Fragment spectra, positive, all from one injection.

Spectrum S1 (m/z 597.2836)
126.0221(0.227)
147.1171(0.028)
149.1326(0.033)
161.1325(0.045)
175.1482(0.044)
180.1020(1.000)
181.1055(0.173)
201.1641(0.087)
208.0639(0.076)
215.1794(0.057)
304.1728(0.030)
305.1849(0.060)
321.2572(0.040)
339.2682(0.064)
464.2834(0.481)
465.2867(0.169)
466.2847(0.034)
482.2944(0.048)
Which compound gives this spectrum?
[M+NH4]+ of C26H45NO9S2; probably Taurochenodeoxycholic acid 3-sulfate, CC(CCC(=O)NCCS(=O)(=O)O)C1CCC2C3C(O)CC4CC(OS(=O)(=O)O)CCC4(C)C3CCC12C or a near isomer. Likely class: Steroids and steroid derivatives. (p = 0.79). Eluted at 4.6 min.
Peak formulas, by exact mass: m/z 482.2944 C23H48NO5S2+; m/z 339.2682 C24H35O+; m/z 305.1849 C17H25N2O3+; m/z 215.1794 C16H23+; m/z 208.0639 C7H14NO4S+; m/z 201.1641 C15H21+; m/z 180.1020 C10H14NO2+; m/z 175.1482 C13H19+; m/z 161.1325 C12H17+; m/z 126.0221 C2H8NO3S+
Possible structures for C26H45NO9S2 [M+NH4]+ (probability): Taurochenodeoxycholic acid 3-sulfate, CC(CCC(=O)NCCS(=O)(=O)O)C1CCC2C3C(O)CC4CC(OS(=O)(=O)O)CCC4(C)C3CCC12C (0.44); Taurochenodeoxycholic acid 7-sulfate, CC(CCC(=O)NCCS(=O)(=O)O)C1CCC2C3C(OS(=O)(=O)O)CC4CC(O)CCC4(C)C3CCC12C (0.08); taurodeoxycholic acid 3-sulfate, CC(CCC(=O)NCCS(=O)(=O)O)C1CCC2C3CCC4CC(OS(=O)(=O)O)CCC4(C)C3CC(O)C12C (0.07); not listed (0.41)

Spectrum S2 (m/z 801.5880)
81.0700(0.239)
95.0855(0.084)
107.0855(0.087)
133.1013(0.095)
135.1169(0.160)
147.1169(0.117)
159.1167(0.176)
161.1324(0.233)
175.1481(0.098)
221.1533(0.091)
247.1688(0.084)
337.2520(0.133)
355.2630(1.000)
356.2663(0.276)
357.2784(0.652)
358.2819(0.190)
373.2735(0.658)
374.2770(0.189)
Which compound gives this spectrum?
Small ions: 161.1324 C12H17+, 159.1167 C12H15+, 147.1169 C11H15+, 135.1169 C10H15+, 133.1013 C10H13+, 107.0855 C8H11+, 95.0855 C7H11+, 81.0700 C6H9+. Eluted at 4.5 min.

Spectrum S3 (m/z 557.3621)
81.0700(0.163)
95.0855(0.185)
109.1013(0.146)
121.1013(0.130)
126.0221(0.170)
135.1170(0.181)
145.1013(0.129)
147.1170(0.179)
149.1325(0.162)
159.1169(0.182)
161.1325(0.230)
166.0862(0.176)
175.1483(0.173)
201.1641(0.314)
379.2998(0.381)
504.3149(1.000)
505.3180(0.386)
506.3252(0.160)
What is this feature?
C29H53N2O6S+; most likely C29H49NO6S as [M+NH4]+. No structure assigned. Likely class: Steroids and steroid derivatives. (p = 0.81). Eluted at 4.7 min.
Peak formulas, by exact mass: m/z 504.3149 C29H46NO4S+ (loss of 2 H2O + NH3); m/z 201.1641 C15H21+; m/z 175.1483 C13H19+; m/z 166.0862 C9H12NO2+; m/z 161.1325 C12H17+; m/z 159.1169 C12H15+; m/z 149.1325 C11H17+; m/z 147.1170 C11H15+; m/z 145.1013 C11H13+; m/z 135.1170 C10H15+; m/z 126.0221 C2H8NO3S+; m/z 121.1013 C9H13+; m/z 109.1013 C8H13+; m/z 95.0855 C7H11+; m/z 81.0700 C6H9+

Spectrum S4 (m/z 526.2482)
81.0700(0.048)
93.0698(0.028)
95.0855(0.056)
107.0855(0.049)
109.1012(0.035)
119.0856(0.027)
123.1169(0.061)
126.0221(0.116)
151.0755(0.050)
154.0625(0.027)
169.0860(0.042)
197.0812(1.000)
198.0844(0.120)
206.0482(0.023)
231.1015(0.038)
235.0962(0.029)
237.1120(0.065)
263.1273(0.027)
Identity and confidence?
Small ions: 123.1169 C9H15+, 95.0855 C7H11+. Eluted at 4.6 min.

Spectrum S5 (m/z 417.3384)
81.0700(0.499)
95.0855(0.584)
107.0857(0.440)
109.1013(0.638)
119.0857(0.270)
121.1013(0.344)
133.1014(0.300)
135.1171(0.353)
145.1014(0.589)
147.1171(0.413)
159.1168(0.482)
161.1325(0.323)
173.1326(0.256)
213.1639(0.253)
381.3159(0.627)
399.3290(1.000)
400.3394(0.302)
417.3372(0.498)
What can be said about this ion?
C27H45O3+; most likely C27H48O5 as [M+H-2H2O]+. No structure assigned. (p = 0.88). Eluted at 4.4 min.
Peak formulas, by exact mass: m/z 417.3372 C27H45O3+ precursor; m/z 381.3159 C27H41O+ (loss of 2 H2O); m/z 213.1639 C16H21+; m/z 173.1326 C13H17+; m/z 161.1325 C12H17+; m/z 159.1168 C12H15+; m/z 147.1171 C11H15+; m/z 145.1014 C11H13+; m/z 135.1171 C10H15+; m/z 133.1014 C10H13+; m/z 121.1013 C9H13+; m/z 119.0857 C9H11+; m/z 109.1013 C8H13+; m/z 107.0857 C8H11+; m/z 95.0855 C7H11+; m/z 81.0700 C6H9+
Possible structures for C27H48O5 [M+H-2H2O]+ (probability): CC(CO)CC(O)CC(C)C1CCC2C3C(O)CC4CC(O)CCC4(C)C3CC(O)C12C (0.06); Latimerol, CC(CCCC(CO)CO)C1CCC2C3C(O)CC4CC(O)CCC4(C)C3CC(O)C12C (0.05); 5beta-Bufol, CC(CCCC(C)(O)CO)C1CCC2C3C(O)CC4CC(O)CCC4(C)C3CC(O)C12C (0.04); not listed (0.85)

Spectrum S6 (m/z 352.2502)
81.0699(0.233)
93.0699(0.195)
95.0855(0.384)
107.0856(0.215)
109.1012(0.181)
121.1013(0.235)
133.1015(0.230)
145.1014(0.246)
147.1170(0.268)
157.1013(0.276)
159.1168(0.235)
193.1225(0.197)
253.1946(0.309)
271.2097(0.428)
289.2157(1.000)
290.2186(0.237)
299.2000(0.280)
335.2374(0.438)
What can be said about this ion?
C20H34NO4+; most likely C20H30O4 as [M+NH4]+. No structure assigned. This scan alone may not settle the call. (p = 0.89). Eluted at 4.6 min.
Peak formulas, by exact mass: m/z 299.2000 C20H27O2+ (loss of 2 H2O + NH3); m/z 289.2157 C19H29O2+ (loss of CH5NO2); m/z 253.1946 C19H25+ (loss of CH9NO4); m/z 193.1225 C12H17O2+; m/z 159.1168 C12H15+; m/z 157.1013 C12H13+; m/z 147.1170 C11H15+; m/z 145.1014 C11H13+; m/z 133.1015 C10H13+; m/z 121.1013 C9H13+; m/z 109.1012 C8H13+; m/z 107.0856 C8H11+; m/z 95.0855 C7H11+; m/z 93.0699 C7H9+; m/z 81.0699 C6H9+

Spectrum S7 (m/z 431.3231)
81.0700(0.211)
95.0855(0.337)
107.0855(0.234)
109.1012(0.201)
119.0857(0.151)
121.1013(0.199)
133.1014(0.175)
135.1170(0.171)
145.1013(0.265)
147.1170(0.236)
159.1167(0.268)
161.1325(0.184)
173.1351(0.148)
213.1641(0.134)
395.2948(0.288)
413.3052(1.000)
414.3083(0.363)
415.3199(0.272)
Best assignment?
Small ions: 161.1325 C12H17+, 159.1167 C12H15+, 147.1170 C11H15+, 145.1013 C11H13+, 135.1170 C10H15+, 133.1014 C10H13+, 121.1013 C9H13+, 119.0857 C9H11+, 109.1012 C8H13+, 107.0855 C8H11+, 95.0855 C7H11+, 81.0700 C6H9+. Eluted at 4.4 min.

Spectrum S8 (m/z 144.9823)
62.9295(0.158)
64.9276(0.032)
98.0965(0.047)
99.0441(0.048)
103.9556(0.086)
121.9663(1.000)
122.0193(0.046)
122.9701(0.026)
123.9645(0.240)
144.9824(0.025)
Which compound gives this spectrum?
Likely inorganic or metal-containing ion. (p = 0.80). Eluted at 4.5 min.

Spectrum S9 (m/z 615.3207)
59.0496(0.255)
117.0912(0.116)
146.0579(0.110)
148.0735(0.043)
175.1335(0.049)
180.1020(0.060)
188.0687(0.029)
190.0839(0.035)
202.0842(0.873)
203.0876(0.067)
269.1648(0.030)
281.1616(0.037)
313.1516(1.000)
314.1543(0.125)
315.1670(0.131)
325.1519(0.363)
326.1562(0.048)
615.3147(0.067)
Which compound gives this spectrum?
[M+Na]+ of C33H44N4O6; best candidate, uncertain: Urobilinogen, CCC1=C(C)C(Cc2[nH]c(Cc3[nH]c(CC4NC(=O)C(C)=C4CC)c(C)c3CCC(=O)O)c(CCC(=O)O)c2C)NC1=O. Likely class: Tetrapyrroles and derivatives. (p = 0.54). Eluted at 4.6 min.
Peak formulas, by exact mass: m/z 615.3147 C33H44N4NaO6+ precursor; m/z 202.0842 C10H13NNaO2+; m/z 180.1020 C10H14NO2+; m/z 175.1335 C9H19O3+; m/z 148.0735 C7H11NNaO+; m/z 146.0579 C7H9NNaO+; m/z 117.0912 C6H13O2+; m/z 59.0496 C3H7O+
Possible structures for C33H44N4O6 [M+Na]+ (probability): Urobilinogen, CCC1=C(C)C(Cc2[nH]c(Cc3[nH]c(CC4NC(=O)C(C)=C4CC)c(C)c3CCC(=O)O)c(CCC(=O)O)c2C)NC1=O (0.54); CCC1=C(C)C(Cc2[nH]c(Cc3[nH]c(CC4NC(=O)C(CC)=C4C)c(C)c3CCC(=O)O)c(CCC(=O)O)c2C)NC1=O (0.16); not listed (0.30)

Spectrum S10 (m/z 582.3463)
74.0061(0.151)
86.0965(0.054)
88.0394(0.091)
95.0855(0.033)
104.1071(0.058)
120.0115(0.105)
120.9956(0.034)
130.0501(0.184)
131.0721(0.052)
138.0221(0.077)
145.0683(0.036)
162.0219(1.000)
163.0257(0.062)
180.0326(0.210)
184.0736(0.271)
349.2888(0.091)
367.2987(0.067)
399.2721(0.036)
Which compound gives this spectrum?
Small ions: 130.0501 C5H8NO3+, 104.1071 C5H14NO+, 88.0394 C3H6NO2+, 86.0965 C5H12N+. Ranked ion formulas (unconfirmed): C31H52NO7S+ (97% of fragment height). Eluted at 4.5 min.

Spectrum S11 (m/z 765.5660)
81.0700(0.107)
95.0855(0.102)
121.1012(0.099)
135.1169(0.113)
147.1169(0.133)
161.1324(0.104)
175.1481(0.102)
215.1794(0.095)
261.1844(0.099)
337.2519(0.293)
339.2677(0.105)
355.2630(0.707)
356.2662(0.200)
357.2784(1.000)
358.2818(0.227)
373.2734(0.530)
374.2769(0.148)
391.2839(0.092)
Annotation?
Tentatively CC(CCC(=O)OC1CCC2(C)C(C1)CC(O)C1C2CCC2(C)C(C(C)CCC(=O)O)CCC12)C1CCC2C3C(=O)CC4CC(O)CCC4(C)C3CCC12C or a related isomer (C48H76O7, [M+H]+). This scan alone may not settle the call. (p = 0.51). Eluted at 4.7 min.
Peak formulas, by exact mass: m/z 391.2839 C24H39O4+; m/z 373.2734 C24H37O3+; m/z 357.2784 C24H37O2+; m/z 355.2630 C24H35O2+; m/z 339.2677 C24H35O+; m/z 337.2519 C24H33O+; m/z 261.1844 C17H25O2+; m/z 215.1794 C16H23+; m/z 175.1481 C13H19+; m/z 161.1324 C12H17+; m/z 147.1169 C11H15+; m/z 135.1169 C10H15+; m/z 121.1012 C9H13+; m/z 95.0855 C7H11+; m/z 81.0700 C6H9+
Possible structures (probability): CC(CCC(=O)OC1CCC2(C)C(C1)CC(O)C1C2CCC2(C)C(C(C)CCC(=O)O)CCC12)C1CCC2C3C(=O)CC4CC(O)CCC4(C)C3CCC12C as [M+H]+ (0.22); CC(CCC(=O)O)C1CCC2C3C(O)CC4CC(OC(=O)CCC(C)C5CCC6C7C(O)CC8CC(O)CCC8(C)C7CC(O)C56C)CCC4(C)C3CCC12C as [M+H-H2O]+ (0.07); CC(CCC(=O)OC1CCC2(C)C(CCC3C2CC(O)C2(C)C(C(C)CCC(=O)O)CCC32)C1)C1CCC2C3CCC4CC(O)CCC4(C)C3CC(=O)C12C as [M+H]+ (0.04); not listed (0.67)

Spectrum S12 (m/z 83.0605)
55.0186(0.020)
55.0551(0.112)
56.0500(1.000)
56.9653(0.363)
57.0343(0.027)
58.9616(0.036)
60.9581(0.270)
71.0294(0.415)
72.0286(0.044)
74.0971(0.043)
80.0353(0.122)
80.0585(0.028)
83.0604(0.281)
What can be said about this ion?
Ion formula C4H7N2+; adduct and structure open. This scan alone may not settle the call. Eluted at 4.6 min.

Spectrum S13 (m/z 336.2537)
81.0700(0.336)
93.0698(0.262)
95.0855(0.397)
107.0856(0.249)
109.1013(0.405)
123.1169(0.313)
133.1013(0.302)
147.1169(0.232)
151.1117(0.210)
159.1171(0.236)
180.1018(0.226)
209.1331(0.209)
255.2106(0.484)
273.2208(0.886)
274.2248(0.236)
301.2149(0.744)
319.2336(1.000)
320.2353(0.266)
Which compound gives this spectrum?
Ion formula C20H34NO3+; adduct and structure open. Likely class: Prenol lipids. (p = 1.00). Eluted at 4.5 min.
Peak formulas, by exact mass: m/z 301.2149 C20H29O2+ (loss of H2O + NH3); m/z 273.2208 C19H29O+ (loss of CH5NO2); m/z 255.2106 C19H27+ (loss of CH7NO3); m/z 180.1018 C10H14NO2+; m/z 159.1171 C12H15+; m/z 151.1117 C10H15O+; m/z 147.1169 C11H15+; m/z 133.1013 C10H13+; m/z 123.1169 C9H15+; m/z 109.1013 C8H13+; m/z 107.0856 C8H11+; m/z 95.0855 C7H11+; m/z 93.0698 C7H9+; m/z 81.0700 C6H9+

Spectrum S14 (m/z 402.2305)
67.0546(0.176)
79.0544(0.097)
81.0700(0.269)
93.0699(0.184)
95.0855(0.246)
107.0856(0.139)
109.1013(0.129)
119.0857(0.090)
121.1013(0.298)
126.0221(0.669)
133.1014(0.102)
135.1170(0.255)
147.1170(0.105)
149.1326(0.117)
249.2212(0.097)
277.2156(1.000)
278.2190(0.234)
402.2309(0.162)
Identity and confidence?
A weak lead: FA 18:3;O amide of taurine, C20H35NO5S, [M+H]+. (p = 0.62). Eluted at 4.7 min.
Peak formulas, by exact mass: m/z 402.2309 C20H36NO5S+ precursor; m/z 277.2156 C18H29O2+; m/z 249.2212 C17H29O+; m/z 149.1326 C11H17+; m/z 147.1170 C11H15+; m/z 135.1170 C10H15+; m/z 133.1014 C10H13+; m/z 126.0221 C2H8NO3S+; m/z 121.1013 C9H13+; m/z 119.0857 C9H11+; m/z 109.1013 C8H13+; m/z 107.0856 C8H11+; m/z 95.0855 C7H11+; m/z 93.0699 C7H9+; m/z 81.0700 C6H9+; m/z 79.0544 C6H7+; m/z 67.0546 C5H7+

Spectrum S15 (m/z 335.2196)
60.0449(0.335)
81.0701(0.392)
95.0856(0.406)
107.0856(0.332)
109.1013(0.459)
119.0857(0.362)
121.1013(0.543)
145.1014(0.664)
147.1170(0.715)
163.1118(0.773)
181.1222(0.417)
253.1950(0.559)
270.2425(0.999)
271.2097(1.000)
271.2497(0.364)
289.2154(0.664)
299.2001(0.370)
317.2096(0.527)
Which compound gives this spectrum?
Ion formula C20H31O4+; adduct and structure open. This scan alone may not settle the call. (p = 0.98). Eluted at 4.6 min.
Peak formulas, by exact mass: m/z 317.2096 C20H29O3+ (loss of H2O); m/z 299.2001 C20H27O2+ (loss of 2 H2O); m/z 289.2154 C19H29O2+ (loss of CH2O2); m/z 253.1950 C19H25+ (loss of CH6O4); m/z 181.1222 C11H17O2+; m/z 163.1118 C11H15O+; m/z 147.1170 C11H15+; m/z 145.1014 C11H13+; m/z 121.1013 C9H13+; m/z 119.0857 C9H11+; m/z 109.1013 C8H13+; m/z 107.0856 C8H11+; m/z 95.0856 C7H11+; m/z 81.0701 C6H9+
Possible structures for C20H30O4 [M+H]+ (probability): Agathic acid, C=C1CCC2C(C)(C(=O)O)CCCC2(C)C1CCC(C)=CC(=O)O (0.21); CC1(C(=O)O)CCCC2(C)C3CCC4CC3(CCC12)CC4C(=O)O (0.08); C=CC1(C)CC(O)C2(CCC3C(C)(C(=O)O)CCCC3(C)C2=O)C1 (0.04); not listed (0.67)

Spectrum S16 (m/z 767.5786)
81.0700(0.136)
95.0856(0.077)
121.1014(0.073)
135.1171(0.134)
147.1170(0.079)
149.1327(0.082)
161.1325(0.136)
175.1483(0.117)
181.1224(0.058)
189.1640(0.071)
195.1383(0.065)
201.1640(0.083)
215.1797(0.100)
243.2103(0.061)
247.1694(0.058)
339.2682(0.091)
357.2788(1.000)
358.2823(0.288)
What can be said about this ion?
Tentatively CC(CCC(=O)OC1CCC2(C)C(CCC3C2CC(O)C2(C)C(C(C)CCC(=O)O)CCC32)C1)C1CCC2C3CCC4CC(O)CCC4(C)C3CC(O)C12C or a related isomer (C48H78O7, [M+H]+). Likely class: Steroids and steroid derivatives. (p = 0.51). Eluted at 4.5 min.
Peak formulas, by exact mass: m/z 357.2788 C24H37O2+; m/z 339.2682 C24H35O+; m/z 247.1694 C16H23O2+; m/z 243.2103 C18H27+; m/z 215.1797 C16H23+; m/z 201.1640 C15H21+; m/z 195.1383 C12H19O2+; m/z 189.1640 C14H21+; m/z 181.1224 C11H17O2+; m/z 175.1483 C13H19+; m/z 161.1325 C12H17+; m/z 149.1327 C11H17+; m/z 147.1170 C11H15+; m/z 135.1171 C10H15+; m/z 121.1014 C9H13+; m/z 95.0856 C7H11+; m/z 81.0700 C6H9+

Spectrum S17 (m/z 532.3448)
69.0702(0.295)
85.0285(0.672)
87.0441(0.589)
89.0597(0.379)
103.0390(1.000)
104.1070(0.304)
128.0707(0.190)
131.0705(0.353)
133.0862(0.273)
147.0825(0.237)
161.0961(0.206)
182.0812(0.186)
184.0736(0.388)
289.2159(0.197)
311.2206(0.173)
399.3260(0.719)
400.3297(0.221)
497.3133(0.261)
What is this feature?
Small ions: 104.1070 C5H14NO+, 103.0390 C4H7O3+, 89.0597 C4H9O2+, 87.0441 C4H7O2+, 85.0285 C4H5O2+, 69.0702 C5H9+. Possible markers: 104.1070 (choline), 89.0597 (polyethylene glycol unit). Eluted at 4.6 min.

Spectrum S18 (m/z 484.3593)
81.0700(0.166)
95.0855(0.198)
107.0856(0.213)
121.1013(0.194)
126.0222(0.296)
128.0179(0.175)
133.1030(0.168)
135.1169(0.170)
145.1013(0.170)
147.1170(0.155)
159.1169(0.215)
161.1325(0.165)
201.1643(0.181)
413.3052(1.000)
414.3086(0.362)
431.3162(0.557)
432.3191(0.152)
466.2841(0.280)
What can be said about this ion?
[M+NH4]+ of C27H46O6; probably CC(CCCC(CO)C(=O)O)C1CCC2C3C(O)CC4CC(O)CCC4(C)C3CC(O)C12C or a near isomer. Likely class: Steroids and steroid derivatives. (p = 0.85). Eluted at 4.5 min.
Peak formulas, by exact mass: m/z 431.3162 C27H43O4+ (loss of 2 H2O + NH3); m/z 413.3052 C27H41O3+ (loss of H9NO3); m/z 201.1643 C15H21+; m/z 161.1325 C12H17+; m/z 159.1169 C12H15+; m/z 147.1170 C11H15+; m/z 145.1013 C11H13+; m/z 135.1169 C10H15+; m/z 121.1013 C9H13+; m/z 107.0856 C8H11+; m/z 95.0855 C7H11+; m/z 81.0700 C6H9+
Possible structures for C27H46O6 [M+NH4]+ (probability): CC(CCC(O)C(C)C(=O)O)C1CCC2C3C(O)CC4CC(O)CCC4(C)C3CC(O)C12C (0.09); CC(CCCC(CO)C(=O)O)C1CCC2C3C(O)CC4CC(O)CCC4(C)C3CC(O)C12C (0.08); CC(CCCC(C)C1CCC2C3C(O)CC4CC(O)CC(O)C4(C)C3CC(O)C12C)C(=O)O (0.03); not listed (0.80)

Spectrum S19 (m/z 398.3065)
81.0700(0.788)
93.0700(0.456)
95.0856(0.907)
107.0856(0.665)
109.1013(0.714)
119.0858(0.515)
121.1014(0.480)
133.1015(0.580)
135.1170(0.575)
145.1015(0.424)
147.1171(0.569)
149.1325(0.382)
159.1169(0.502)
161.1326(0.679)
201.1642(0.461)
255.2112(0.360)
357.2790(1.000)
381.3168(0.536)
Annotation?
Ion formula probably C26H40NO2+. (p = 0.54). Eluted at 4.6 min.
Peak formulas, by exact mass: m/z 357.2790 C24H37O2+ (loss of C2H3N); m/z 255.2112 C19H27+; m/z 201.1642 C15H21+; m/z 161.1326 C12H17+; m/z 159.1169 C12H15+; m/z 149.1325 C11H17+; m/z 147.1171 C11H15+; m/z 145.1015 C11H13+; m/z 135.1170 C10H15+; m/z 133.1015 C10H13+; m/z 121.1014 C9H13+; m/z 119.0858 C9H11+; m/z 109.1013 C8H13+; m/z 107.0856 C8H11+; m/z 95.0856 C7H11+; m/z 93.0700 C7H9+; m/z 81.0700 C6H9+

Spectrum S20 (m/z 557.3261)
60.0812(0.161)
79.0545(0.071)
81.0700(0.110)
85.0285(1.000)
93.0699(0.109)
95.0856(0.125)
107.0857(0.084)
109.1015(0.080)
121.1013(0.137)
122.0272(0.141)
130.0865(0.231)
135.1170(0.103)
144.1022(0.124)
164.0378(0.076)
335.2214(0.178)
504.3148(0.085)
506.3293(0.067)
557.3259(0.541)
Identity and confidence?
Small ions: 135.1170 C10H15+, 121.1013 C9H13+, 109.1015 C8H13+, 107.0857 C8H11+, 95.0856 C7H11+, 93.0699 C7H9+, 85.0285 C4H5O2+, 81.0700 C6H9+, 79.0545 C6H7+, 60.0812 C3H10N+. Possible markers: 85.0285 (the acylcarnitine marker). Ranked ion formulas (unconfirmed): C28H49N2O7S+ (96% of fragment height). Eluted at 4.6 min.

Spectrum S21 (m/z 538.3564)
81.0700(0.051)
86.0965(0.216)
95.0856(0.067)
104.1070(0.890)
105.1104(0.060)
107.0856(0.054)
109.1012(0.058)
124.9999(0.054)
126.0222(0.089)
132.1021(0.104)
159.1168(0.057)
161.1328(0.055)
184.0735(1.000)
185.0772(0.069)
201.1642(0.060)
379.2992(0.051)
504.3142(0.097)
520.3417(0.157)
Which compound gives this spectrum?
Small ions: 161.1328 C12H17+, 159.1168 C12H15+, 109.1012 C8H13+, 107.0856 C8H11+, 104.1070 C5H14NO+, 95.0856 C7H11+, 86.0965 C5H12N+, 81.0700 C6H9+. Possible markers: 104.1070 (choline). Eluted at 4.6 min.

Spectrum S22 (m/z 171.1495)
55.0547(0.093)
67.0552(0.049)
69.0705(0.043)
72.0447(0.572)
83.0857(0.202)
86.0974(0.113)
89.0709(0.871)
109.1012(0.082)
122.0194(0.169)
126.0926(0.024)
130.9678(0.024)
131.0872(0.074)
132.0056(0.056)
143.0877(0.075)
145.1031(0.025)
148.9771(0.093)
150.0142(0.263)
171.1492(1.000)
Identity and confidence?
[M+H]+ of C9H18N2O; best candidate, uncertain: 3-Cyclohexyl-1,1-dimethylurea, CN(C)C(=O)NC1CCCCC1. (p = 0.62). Eluted at 4.6 min.
Peak formulas, by exact mass: m/z 171.1492 C9H19N2O+ precursor; m/z 109.1012 C8H13+ (loss of CH6N2O); m/z 89.0709 C3H9N2O+ (loss of C6H10); m/z 86.0974 C5H12N+ (loss of C4H7NO); m/z 83.0857 C6H11+ (loss of C3H8N2O); m/z 72.0447 C3H6NO+ (loss of C6H13N); m/z 69.0705 C5H9+; m/z 67.0552 C5H7+; m/z 55.0547 C4H7+
Possible structures for C9H18N2O [M+H]+ (probability): 3-Cyclohexyl-1,1-dimethylurea, CN(C)C(=O)NC1CCCCC1 (0.62); not listed (0.38)

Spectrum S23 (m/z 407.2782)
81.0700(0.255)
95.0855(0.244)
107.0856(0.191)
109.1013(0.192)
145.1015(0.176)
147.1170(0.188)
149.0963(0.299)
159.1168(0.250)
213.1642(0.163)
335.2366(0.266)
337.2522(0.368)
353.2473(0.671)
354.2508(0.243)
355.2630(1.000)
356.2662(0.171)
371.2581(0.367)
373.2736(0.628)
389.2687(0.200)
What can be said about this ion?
Ion formula C24H39O5+; adduct and structure open. (p = 1.00). Eluted at 4.7 min.
Peak formulas, by exact mass: m/z 389.2687 C24H37O4+ (loss of H2O); m/z 371.2581 C24H35O3+ (loss of 2 H2O); m/z 353.2473 C24H33O2+ (loss of 3 H2O); m/z 335.2366 C24H31O+ (loss of H8O4); m/z 213.1642 C16H21+; m/z 159.1168 C12H15+; m/z 149.0963 C10H13O+; m/z 147.1170 C11H15+; m/z 145.1015 C11H13+; m/z 109.1013 C8H13+; m/z 107.0856 C8H11+; m/z 95.0855 C7H11+; m/z 81.0700 C6H9+

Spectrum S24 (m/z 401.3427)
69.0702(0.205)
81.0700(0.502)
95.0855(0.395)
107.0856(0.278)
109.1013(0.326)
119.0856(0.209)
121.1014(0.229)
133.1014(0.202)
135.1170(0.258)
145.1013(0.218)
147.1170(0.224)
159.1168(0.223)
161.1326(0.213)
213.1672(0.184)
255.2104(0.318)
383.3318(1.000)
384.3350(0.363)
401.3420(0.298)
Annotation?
[M+H-2H2O]+ of C27H48O4; probably 5beta-cholestane-3alpha,7alpha,12alpha,26-tetrol, CC(CO)CCCC(C)C1CCC2C3C(O)CC4CC(O)CCC4(C)C3CC(O)C12C or a near isomer. Likely class: Steroids and steroid derivatives. (p = 0.78). Eluted at 4.6 min.
Peak formulas, by exact mass: m/z 401.3420 C27H45O2+ precursor; m/z 383.3318 C27H43O+ (loss of H2O); m/z 255.2104 C19H27+; m/z 161.1326 C12H17+; m/z 159.1168 C12H15+; m/z 147.1170 C11H15+; m/z 145.1013 C11H13+; m/z 135.1170 C10H15+; m/z 133.1014 C10H13+; m/z 121.1014 C9H13+; m/z 119.0856 C9H11+; m/z 109.1013 C8H13+; m/z 107.0856 C8H11+; m/z 95.0855 C7H11+; m/z 81.0700 C6H9+; m/z 69.0702 C5H9+
Possible structures for C27H48O4 [M+H-2H2O]+ (probability): 5beta-cholestane-3alpha,7alpha,12alpha,26-tetrol, CC(CO)CCCC(C)C1CCC2C3C(O)CC4CC(O)CCC4(C)C3CC(O)C12C (0.25); not listed (0.75)

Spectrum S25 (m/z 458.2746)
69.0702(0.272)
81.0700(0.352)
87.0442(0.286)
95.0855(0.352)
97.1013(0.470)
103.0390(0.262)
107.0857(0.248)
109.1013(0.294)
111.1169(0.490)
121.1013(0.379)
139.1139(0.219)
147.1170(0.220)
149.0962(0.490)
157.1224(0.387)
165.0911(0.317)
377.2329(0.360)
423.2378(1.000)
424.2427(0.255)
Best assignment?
Ion formula probably C23H40NO8+. The call may need more than this one scan. (p = 0.61). Eluted at 4.5 min.
Peak formulas, by exact mass: m/z 423.2378 C23H35O7+ (loss of H2O + NH3); m/z 377.2329 C22H33O5+ (loss of CH7NO3); m/z 165.0911 C10H13O2+; m/z 157.1224 C9H17O2+; m/z 149.0962 C10H13O+; m/z 147.1170 C11H15+; m/z 121.1013 C9H13+; m/z 111.1169 C8H15+; m/z 109.1013 C8H13+; m/z 107.0857 C8H11+; m/z 103.0390 C4H7O3+; m/z 97.1013 C7H13+; m/z 95.0855 C7H11+; m/z 87.0442 C4H7O2+; m/z 81.0700 C6H9+; m/z 69.0702 C5H9+

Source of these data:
Source: Mus musculus
MS platform: Q-Exactive
Preparation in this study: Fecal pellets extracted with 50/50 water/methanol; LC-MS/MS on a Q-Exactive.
Treatment: intermittent hypoxia (IHH)
Time: collection 3
Latitude and longitude as deposited: 32.84 N, 117.26 W
Setting: In chamber
Material: feces
Extract: 50/50 water/methanol
Cage: 6
Medium: high-fat diet
Genotype: LDLR knockout
Dose: 6 weeks
Study: Mouse Fecal Metabolites
Keywords: Mouse, Fecal, Feces
